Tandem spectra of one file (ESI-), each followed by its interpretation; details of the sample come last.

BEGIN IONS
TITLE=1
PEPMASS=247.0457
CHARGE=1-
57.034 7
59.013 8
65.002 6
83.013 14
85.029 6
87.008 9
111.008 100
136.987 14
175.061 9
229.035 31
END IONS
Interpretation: Composition C9H11O8-; not identified further. This ion alone may not settle the call. It comes off at 490 s.

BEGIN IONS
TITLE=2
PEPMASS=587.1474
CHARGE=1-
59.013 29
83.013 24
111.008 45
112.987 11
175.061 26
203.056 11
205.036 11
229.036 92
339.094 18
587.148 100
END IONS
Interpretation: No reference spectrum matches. No confident formula. It comes off at 528 s.

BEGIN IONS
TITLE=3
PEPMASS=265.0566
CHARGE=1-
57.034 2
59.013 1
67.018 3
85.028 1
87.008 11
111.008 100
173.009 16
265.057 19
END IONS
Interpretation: C9H13O9-; most likely C9H14O9 as [M-H]-. No structure assigned. It comes off at 765 s.

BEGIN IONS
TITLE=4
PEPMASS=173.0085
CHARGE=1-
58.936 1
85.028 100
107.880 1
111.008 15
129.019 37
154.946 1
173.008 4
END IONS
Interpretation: Ion formula probably C6H5O6-. This ion alone may not settle the call. It comes off at 902 s.

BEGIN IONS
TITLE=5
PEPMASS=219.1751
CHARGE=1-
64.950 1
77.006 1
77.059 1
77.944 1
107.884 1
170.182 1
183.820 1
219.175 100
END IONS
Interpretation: Ion formula probably C15H23O-. This scan alone may not settle the call. It comes off at 1505 s.

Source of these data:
Sample origin: Homo sapiens
Mass spectrometer: Thermo Q Exactive HF hybrid Orbitrap
Material: feces
Time: infancy
Clinical group: not peanut allergic (tolerant)
Sample metadata: chromatography: HILIC; SeQuant ZIC-pHILIC (150 x 2.1 mm,5um); allergic infant: Tolerant infant
Study: Stool global metabolite levels in peanut allergy (Part 2)
